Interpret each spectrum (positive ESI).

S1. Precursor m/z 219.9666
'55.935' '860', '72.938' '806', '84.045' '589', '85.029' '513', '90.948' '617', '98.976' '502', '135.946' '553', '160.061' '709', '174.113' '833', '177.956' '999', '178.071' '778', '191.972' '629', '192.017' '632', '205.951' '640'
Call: Probably not a sample metabolite as such: iron adduct ion, FeC5H8O6+. The spectrum may be mixed. Observed at 109 s. CE 40.

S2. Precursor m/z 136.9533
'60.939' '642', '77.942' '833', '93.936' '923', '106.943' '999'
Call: Reads as inorganic or metal-containing ion. The spectrum may be mixed. Observed at 110 s. CE 40.

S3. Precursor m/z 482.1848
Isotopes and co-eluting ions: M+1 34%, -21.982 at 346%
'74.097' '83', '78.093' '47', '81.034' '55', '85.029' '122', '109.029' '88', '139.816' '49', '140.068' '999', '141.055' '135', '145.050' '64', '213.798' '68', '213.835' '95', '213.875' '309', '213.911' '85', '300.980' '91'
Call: Fragments with one fitting formula: 109.029 C6H5O2+, 85.029 C4H5O2+, 81.034 C5H5O+, 74.097 C4H12N+. No confident formula. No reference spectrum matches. Observed at 110 s. CE 40.

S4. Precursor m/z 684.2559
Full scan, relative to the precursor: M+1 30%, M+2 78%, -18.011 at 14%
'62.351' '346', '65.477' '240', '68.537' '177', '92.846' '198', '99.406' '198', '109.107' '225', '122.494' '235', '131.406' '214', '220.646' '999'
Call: Tentative composition C24H46NO21+. A better scan would help confirm this. Much of the strong signal is not assigned to this ion. Observed at 107 s. CE 40.

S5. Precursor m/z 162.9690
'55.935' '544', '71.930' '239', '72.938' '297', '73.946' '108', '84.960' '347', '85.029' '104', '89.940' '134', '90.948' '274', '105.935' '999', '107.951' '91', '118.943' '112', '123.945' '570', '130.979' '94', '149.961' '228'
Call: Reads as inorganic or metal-containing ion. The spectrum may be mixed. Observed at 107 s. CE 40.

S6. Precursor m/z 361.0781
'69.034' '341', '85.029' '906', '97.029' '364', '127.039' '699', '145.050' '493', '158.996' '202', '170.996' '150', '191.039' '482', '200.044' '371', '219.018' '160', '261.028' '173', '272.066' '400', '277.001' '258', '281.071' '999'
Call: Fragments with one fitting formula: 127.039 C6H7O3+, 97.029 C5H5O2+, 85.029 C4H5O2+, 69.034 C4H5O+. No confident formula. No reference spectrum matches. The spectrum may be mixed. Observed at 106 s. CE 40.

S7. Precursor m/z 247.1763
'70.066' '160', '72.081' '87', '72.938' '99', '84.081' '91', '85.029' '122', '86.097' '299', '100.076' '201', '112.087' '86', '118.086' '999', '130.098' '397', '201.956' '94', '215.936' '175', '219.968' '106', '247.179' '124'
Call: Fragments with one fitting formula: 130.098 C5H12N3O+, 118.086 C5H12NO2+, 112.087 C5H10N3+, 100.076 C5H10NO+, 86.097 C5H12N+, 84.081 C5H10N+, 72.081 C4H10N+, 70.066 C4H8N+. Often a marker: 86.097 (leucine or isoleucine immonium), 70.066 (proline immonium); isomers are possible. Formula candidates: C10H23N4O3+ (score 0.34, explains 68%). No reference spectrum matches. The spectrum may be mixed. Observed at 108 s. CE 40.

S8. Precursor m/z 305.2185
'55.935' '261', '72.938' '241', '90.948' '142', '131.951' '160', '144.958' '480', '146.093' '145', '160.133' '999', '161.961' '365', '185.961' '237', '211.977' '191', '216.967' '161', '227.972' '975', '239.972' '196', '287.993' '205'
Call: Fragments with one fitting formula: 146.093 C5H12N3O2+. No confident formula. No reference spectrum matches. The spectrum may be mixed. Observed at 108 s. CE 40.

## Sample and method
Sample origin: Triticum aestivum
MS platform: Thermo Q Exactive HF-X Orbitrap
This injection: extract: 80% methanol; method: positive polarity, C18; material: grain; strain: Zhoumai 22; sample source: wheat grains; cultivar: ZM22
Dataset: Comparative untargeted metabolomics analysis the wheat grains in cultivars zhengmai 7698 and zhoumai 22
